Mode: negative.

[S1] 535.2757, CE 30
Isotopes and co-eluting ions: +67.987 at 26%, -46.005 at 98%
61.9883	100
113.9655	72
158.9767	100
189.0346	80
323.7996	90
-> Tentative composition C25H43O12-. Another ion of the same compound would help confirm this. Much of the strong signal is not assigned to this ion. RT = 29.4 min

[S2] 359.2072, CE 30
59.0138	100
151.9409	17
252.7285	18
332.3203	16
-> Tentative composition C18H31O7-. The spectrum may be mixed. RT = 29.4 min.
Assigned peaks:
m/z 59.0138 C2H3O2-

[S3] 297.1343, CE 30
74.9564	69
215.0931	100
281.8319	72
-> Tentative composition C15H21O6-. A better scan would help confirm this. The spectrum may be mixed. RT = 29.4 min

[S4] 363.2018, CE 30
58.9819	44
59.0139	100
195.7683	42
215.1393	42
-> Tentative composition C17H31O8-. Much of the strong signal is not assigned to this ion. The spectrum may be mixed. RT = 29.4 min

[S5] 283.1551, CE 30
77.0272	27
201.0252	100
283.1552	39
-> Tentative composition C15H23O5-. A better scan would help confirm this. The spectrum may be mixed. RT = 29.4 min

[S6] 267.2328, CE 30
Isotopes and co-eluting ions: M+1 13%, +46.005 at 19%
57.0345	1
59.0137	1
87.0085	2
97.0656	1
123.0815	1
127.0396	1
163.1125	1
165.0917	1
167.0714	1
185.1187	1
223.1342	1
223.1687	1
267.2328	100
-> Composition C17H31O2-; not identified further. RT = 29.5 min

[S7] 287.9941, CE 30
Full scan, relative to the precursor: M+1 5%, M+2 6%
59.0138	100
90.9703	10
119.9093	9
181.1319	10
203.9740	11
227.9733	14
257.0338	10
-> Losses from the precursor: C2H4O2 to 227.9733. RT = 29.5 min

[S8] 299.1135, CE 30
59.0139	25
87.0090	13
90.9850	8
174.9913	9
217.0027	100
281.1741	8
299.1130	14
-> Tentative composition C14H19O7-. Another ion of the same compound would help confirm this. The spectrum may be mixed. RT = 29.5 min

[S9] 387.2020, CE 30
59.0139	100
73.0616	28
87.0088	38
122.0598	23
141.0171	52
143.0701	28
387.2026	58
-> Tentative composition C19H31O8-. A better scan would help confirm this. The spectrum may be mixed. RT = 29.5 min.
Assigned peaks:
m/z 59.0139 C2H3O2-
m/z 87.0088 C3H3O3-
m/z 387.2026 C19H31O8- precursor

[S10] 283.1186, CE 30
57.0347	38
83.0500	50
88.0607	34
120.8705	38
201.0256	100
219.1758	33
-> Tentative composition C14H19O6-. A better scan would help confirm this. The spectrum may be mixed. RT = 29.5 min

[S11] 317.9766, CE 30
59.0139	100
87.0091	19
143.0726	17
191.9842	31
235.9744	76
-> Reads as salt cluster ion (C6H11NO8PNaK-). A better scan would help confirm this. The spectrum may be mixed. RT = 29.5 min

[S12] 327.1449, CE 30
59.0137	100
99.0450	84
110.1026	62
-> Tentative composition C16H23O7-. The spectrum may be mixed. RT = 29.5 min.
Assigned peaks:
m/z 59.0137 C2H3O2-
m/z 99.0450 C5H7O2-

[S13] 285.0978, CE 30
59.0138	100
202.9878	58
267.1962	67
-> Tentative composition C13H17O7-. A better scan would help confirm this. The spectrum may be mixed. RT = 29.5 min

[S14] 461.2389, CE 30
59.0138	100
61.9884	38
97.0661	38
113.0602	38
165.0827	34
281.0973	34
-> Composition C22H37O10-; not identified further. A better scan would help confirm this. The spectrum may be mixed. RT = 29.5 min.
Assigned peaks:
m/z 59.0138 C2H3O2-
m/z 97.0661 C6H9O-
m/z 113.0602 C6H9O2-

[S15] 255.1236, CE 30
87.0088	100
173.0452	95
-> Tentative composition C13H19O5-. The spectrum may be mixed. RT = 29.5 min.
Assigned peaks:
m/z 87.0088 C3H3O3- (C10H16O2 lost)
m/z 173.0452 C7H9O5- (C6H10 lost)

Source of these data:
Sample origin: Caenorhabditis elegans
MS platform: Thermo Orbitrap ID-X Tribrid
Sample metadata: medium: NGM plates with OP50, 51 mM NaCl; time: day 1 adult; genotype: osm-8(dr170) mutant; method: negative mode lipidomics, C18; material: whole worms (day 1 adults); chromatography: Reversed phase; Thermo Accucore Vanquish C18+ UHPLC (100 x 2.1mm, 1.5um)
Study: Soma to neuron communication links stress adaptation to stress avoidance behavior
